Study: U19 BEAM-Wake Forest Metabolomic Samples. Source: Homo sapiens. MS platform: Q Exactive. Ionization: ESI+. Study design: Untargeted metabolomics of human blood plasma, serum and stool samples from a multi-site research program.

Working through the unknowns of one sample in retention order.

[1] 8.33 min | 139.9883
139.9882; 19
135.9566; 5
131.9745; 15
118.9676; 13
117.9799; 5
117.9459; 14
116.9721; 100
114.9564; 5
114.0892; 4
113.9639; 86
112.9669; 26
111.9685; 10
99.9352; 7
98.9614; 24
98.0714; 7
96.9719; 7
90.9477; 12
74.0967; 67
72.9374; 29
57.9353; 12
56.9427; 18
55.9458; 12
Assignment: Likely inorganic or metal-containing ion.

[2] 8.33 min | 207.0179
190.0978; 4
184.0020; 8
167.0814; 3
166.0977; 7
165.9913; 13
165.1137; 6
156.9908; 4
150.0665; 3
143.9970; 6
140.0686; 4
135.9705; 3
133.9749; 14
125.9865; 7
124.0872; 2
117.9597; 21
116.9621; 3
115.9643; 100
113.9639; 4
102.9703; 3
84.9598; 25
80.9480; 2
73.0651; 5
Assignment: Likely inorganic or metal-containing ion. This scan alone may not settle the call.

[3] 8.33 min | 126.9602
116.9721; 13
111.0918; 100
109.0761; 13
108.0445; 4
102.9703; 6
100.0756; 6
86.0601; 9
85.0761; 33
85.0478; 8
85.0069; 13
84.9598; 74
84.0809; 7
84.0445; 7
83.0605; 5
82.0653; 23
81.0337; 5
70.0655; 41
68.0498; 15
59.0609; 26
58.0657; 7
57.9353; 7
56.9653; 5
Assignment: Likely inorganic or metal-containing ion. This scan alone may not settle the call.
